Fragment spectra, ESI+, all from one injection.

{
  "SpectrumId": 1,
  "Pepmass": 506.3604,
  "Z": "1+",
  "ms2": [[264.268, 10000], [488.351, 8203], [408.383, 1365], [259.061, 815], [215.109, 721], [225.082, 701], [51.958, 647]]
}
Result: Composition C26H53NO6P+; not identified further. Observed at 200 s.

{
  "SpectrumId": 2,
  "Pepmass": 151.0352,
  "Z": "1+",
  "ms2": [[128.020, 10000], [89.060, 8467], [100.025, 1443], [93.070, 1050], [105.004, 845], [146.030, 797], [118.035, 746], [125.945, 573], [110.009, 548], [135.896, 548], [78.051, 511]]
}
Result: Likely magnesium adduct ion: MgC5H7N2O2+. Estimated probability 0.60. Observed at 181 s.

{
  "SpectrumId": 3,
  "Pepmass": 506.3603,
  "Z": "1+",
  "ms2": [[264.269, 10000, "C18H34N+"], [488.349, 6079], [408.387, 2233], [210.754, 787], [445.376, 743], [347.324, 622], [243.785, 555], [157.115, 534], [93.068, 532]]
}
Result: Tentative composition C26H53NO6P+. A better scan would help confirm this. Estimated probability 0.87. Observed at 241 s.

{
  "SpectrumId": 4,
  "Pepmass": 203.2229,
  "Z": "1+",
  "ms2": [[129.139, 10000, "C7H17N2+ loss of C3H10N2"], [112.112, 4814], [73.445, 1043], [92.395, 668], [127.289, 646], [149.271, 635], [200.979, 602], [52.224, 563], [104.828, 554]]
}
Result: [M+H]+ of C10H26N4; a weak lead is Spermine, NCCCNCCCCNCCCN or something close to it. Class: Organonitrogen compounds. Estimated probability 0.52. Observed at 188 s.
Structure candidates for C10H26N4 [M+H]+, most likely first: Spermine, NCCCNCCCCNCCCN 0.48 | Thermospermine, NCCCCNCCCNCCCN 0.08 | something else 0.44

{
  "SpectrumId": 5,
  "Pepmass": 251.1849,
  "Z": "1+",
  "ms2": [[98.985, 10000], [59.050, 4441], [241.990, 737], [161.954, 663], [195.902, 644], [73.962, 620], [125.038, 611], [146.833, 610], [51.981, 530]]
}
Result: Tentative composition C12H27O5+. A better scan would help confirm this. Much of the strong signal is not assigned to this ion. Observed at 198 s.

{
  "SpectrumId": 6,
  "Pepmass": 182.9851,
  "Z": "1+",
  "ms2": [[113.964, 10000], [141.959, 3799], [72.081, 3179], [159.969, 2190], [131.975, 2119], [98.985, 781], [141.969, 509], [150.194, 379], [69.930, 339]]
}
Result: Likely iron adduct ion: FeC5H7N2O2+. Estimated probability 0.82. Observed at 194 s.

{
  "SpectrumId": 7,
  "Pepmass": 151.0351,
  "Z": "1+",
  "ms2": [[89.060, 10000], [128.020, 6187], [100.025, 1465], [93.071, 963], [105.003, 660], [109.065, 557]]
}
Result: Likely magnesium adduct ion: MgC5H7N2O2+. Estimated probability 0.60. Observed at 245 s.

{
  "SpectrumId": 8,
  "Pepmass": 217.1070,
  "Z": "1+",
  "ms2": [[217.107, 10000, "C10H17O5+ (precursor)"], [173.081, 9321], [155.070, 7754, "C8H11O3+ loss of C2H6O2"], [111.044, 5396, "C6H7O2+"], [89.060, 1274, "C4H9O2+"], [129.055, 1083, "C6H9O3+ loss of C4H8O2"], [199.097, 782, "C10H15O4+ loss of H2O"], [83.050, 626, "C5H7O+"], [101.061, 583, "C5H9O2+"], [195.811, 555], [68.952, 466]]
}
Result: Composition C10H17O5+; not identified further. Estimated probability 0.99. Observed at 230 s.

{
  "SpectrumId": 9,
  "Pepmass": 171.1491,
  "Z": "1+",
  "ms2": [[171.150, 10000, "C9H19N2O+ (precursor)"], [89.072, 6950, "C3H9N2O+ loss of C6H10"], [73.029, 3560], [72.045, 3352, "C3H6NO+ loss of C6H13N"], [57.071, 3074, "C4H9+"], [58.066, 2256, "C3H8N+"], [101.060, 1221], [83.086, 1088, "C6H11+ loss of C3H8N2O"], [97.029, 578], [129.021, 311], [88.953, 273], [106.004, 248], [107.086, 237], [162.794, 216]]
}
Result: Likely formula C9H18N2O ([M+H]+, ion C9H19N2O+). Estimated probability 0.88. Observed at 206 s.
Structure candidates for C9H18N2O [M+H]+, most likely first: 3-Cyclohexyl-1,1-dimethylurea, CN(C)C(=O)NC1CCCCC1 0.29 | something else 0.71

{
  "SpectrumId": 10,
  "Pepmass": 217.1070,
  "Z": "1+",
  "ms2": [[173.081, 10000, "C8H13O4+ loss of C2H4O"], [217.107, 9038, "C10H17O5+ (precursor)"], [155.070, 8213, "C8H11O3+ loss of C2H6O2"], [111.044, 5605, "C6H7O2+"], [101.060, 1263, "C5H9O2+"], [89.061, 1221, "C4H9O2+"], [129.055, 1185, "C6H9O3+ loss of C4H8O2"], [83.050, 731, "C5H7O+"], [111.850, 666], [55.055, 627, "C4H7+"], [100.991, 555], [211.768, 554], [126.013, 537]]
}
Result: Tentatively Lactone G (AA-DEG), O=C1CCCCC(=O)OCCOCCO1 (C10H16O5, [M+H]+). Estimated probability 0.61. Observed at 209 s.
Structure candidates for C10H16O5 [M+H]+, most likely first: Lactone G (AA-DEG), O=C1CCCCC(=O)OCCOCCO1 0.61 | something else 0.39

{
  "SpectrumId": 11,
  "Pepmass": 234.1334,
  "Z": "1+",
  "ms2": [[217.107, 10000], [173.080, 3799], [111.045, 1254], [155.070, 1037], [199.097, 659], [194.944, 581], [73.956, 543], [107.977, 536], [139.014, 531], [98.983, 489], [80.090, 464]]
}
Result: Composition C10H20NO5+; not identified further. A better scan would help confirm this. Observed at 235 s.

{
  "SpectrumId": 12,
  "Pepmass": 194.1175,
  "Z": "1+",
  "ms2": [[194.118, 10000, "C11H16NO2+ (precursor)"], [135.044, 3557, "C8H7O2+ loss of C3H9N"], [58.066, 1279, "C3H8N+"], [73.446, 555], [145.444, 319], [91.150, 291], [83.412, 266]]
}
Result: [M]+ of C11H16NO2; a weak lead is (4-carboxyphenyl)methyl-trimethylazanium, C[N+](C)(C)Cc1ccc(C(=O)O)cc1 or something close to it. Estimated probability 0.52. Observed at 230 s.
Structure candidates for C11H16NO2 [M]+, most likely first: (4-carboxyphenyl)methyl-trimethylazanium, C[N+](C)(C)Cc1ccc(C(=O)O)cc1 0.35 | (3-carboxyphenyl)methyl-trimethylazanium, C[N+](C)(C)Cc1cccc(C(=O)O)c1 0.06 | something else 0.59

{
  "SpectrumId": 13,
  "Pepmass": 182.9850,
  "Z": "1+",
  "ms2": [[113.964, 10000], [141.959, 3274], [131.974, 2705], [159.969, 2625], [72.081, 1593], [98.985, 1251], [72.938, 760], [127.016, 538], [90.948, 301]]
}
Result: Likely inorganic or metal-containing ion. Estimated probability 0.80. Observed at 235 s.

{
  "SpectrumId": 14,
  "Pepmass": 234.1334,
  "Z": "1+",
  "ms2": [[217.107, 10000, "C10H17O5+ loss of NH3"], [173.081, 3879, "C8H13O4+ loss of C2H7NO"], [155.071, 1971, "C8H11O3+ loss of C2H9NO2"], [111.045, 934, "C6H7O2+"], [118.891, 439], [130.985, 392]]
}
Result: Likely Lactone G (AA-DEG), O=C1CCCCC(=O)OCCOCCO1 or a close isomer (C10H16O5, [M+NH4]+). Estimated probability 0.82. Observed at 204 s.
Structure candidates for C10H16O5 [M+NH4]+, most likely first: Lactone G (AA-DEG), O=C1CCCCC(=O)OCCOCCO1 0.42 | something else 0.58

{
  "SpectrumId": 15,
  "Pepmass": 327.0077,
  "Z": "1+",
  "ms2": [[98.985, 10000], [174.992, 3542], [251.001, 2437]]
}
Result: Tentative composition C9H19Cl3O4P+. Estimated probability 0.80. Observed at 236 s.
Structure candidates for C9H18Cl3O4P [M+H]+, most likely first: Tris(2-chloropropyl) phosphate, CC(Cl)COP(=O)(OCC(C)Cl)OCC(C)Cl 0.19 | Tris(1-chloro-2-propyl)phosphate, CC(CCl)OP(=O)(OC(C)CCl)OC(C)CCl 0.17 | bis(1-chloropropan-2-yl) 2-chloropropyl phosphate, CC(Cl)COP(=O)(OC(C)CCl)OC(C)CCl 0.06 | 1-chloropropan-2-yl bis(2-chloropropyl) phosphate, CC(Cl)COP(=O)(OCC(C)Cl)OC(C)CCl 0.04 | Tris(3-chloropropyl) phosphate, O=P(OCCCCl)(OCCCCl)OCCCCl 0.04 | something else 0.50

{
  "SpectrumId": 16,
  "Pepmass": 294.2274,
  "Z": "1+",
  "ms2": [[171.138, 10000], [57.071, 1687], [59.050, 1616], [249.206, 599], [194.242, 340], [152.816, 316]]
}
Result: Tentative composition C14H32NO5+. Much of the strong signal is not assigned to this ion. Observed at 174 s.

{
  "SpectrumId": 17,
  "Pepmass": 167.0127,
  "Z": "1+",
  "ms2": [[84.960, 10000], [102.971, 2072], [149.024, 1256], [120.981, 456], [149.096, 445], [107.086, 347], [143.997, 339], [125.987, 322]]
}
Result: Likely inorganic or metal-containing ion. A better scan would help confirm this. Estimated probability 0.78. Observed at 182 s.

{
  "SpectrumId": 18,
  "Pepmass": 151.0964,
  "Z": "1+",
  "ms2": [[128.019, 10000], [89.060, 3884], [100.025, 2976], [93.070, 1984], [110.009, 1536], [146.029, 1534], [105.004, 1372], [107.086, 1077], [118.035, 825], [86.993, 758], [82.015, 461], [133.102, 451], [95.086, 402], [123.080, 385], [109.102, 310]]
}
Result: Composition C6H15O4+; not identified further. Much of the strong signal is not assigned to this ion. Observed at 239 s.

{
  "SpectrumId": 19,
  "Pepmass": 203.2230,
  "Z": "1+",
  "ms2": [[129.139, 10000, "C7H17N2+ loss of C3H10N2"], [112.113, 4580], [203.223, 1198, "C10H27N4+ (precursor)"], [99.059, 564]]
}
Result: [M+H]+ of C10H26N4; a weak lead is Spermine, NCCCNCCCCNCCCN or something close to it. Class: Organonitrogen compounds. Estimated probability 0.52. Observed at 242 s.
Structure candidates for C10H26N4 [M+H]+, most likely first: Spermine, NCCCNCCCCNCCCN 0.48 | Thermospermine, NCCCCNCCCNCCCN 0.09 | something else 0.43

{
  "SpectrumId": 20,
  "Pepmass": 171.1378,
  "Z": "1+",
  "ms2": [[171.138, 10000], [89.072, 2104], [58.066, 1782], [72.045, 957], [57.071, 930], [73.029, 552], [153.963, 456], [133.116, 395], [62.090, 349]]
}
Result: Likely formula C10H18O2 ([M+H]+, ion C10H19O2+). Observed at 187 s.

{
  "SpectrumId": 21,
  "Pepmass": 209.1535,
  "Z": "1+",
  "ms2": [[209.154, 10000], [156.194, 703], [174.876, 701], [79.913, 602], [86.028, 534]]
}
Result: Tentative composition C13H21O2+. Observed at 249 s.

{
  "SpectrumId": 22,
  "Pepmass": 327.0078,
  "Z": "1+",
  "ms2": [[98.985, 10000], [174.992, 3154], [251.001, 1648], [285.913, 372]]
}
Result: Tentative composition C9H19Cl3O4P+. Estimated probability 0.80. Observed at 194 s.
Structure candidates for C9H18Cl3O4P [M+H]+, most likely first: Tris(2-chloropropyl) phosphate, CC(Cl)COP(=O)(OCC(C)Cl)OCC(C)Cl 0.19 | Tris(1-chloro-2-propyl)phosphate, CC(CCl)OP(=O)(OC(C)CCl)OC(C)CCl 0.17 | bis(1-chloropropan-2-yl) 2-chloropropyl phosphate, CC(Cl)COP(=O)(OC(C)CCl)OC(C)CCl 0.06 | 1-chloropropan-2-yl bis(2-chloropropyl) phosphate, CC(Cl)COP(=O)(OCC(C)Cl)OC(C)CCl 0.04 | Tris(3-chloropropyl) phosphate, O=P(OCCCCl)(OCCCCl)OCCCCl 0.04 | something else 0.50

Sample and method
Source: Mus musculus
MS platform: Q Exactive
Method: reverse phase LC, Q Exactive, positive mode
Material: whole brain
Genotype: wild type
Extract: chloroform lipid extract, 3x diluted
Dataset: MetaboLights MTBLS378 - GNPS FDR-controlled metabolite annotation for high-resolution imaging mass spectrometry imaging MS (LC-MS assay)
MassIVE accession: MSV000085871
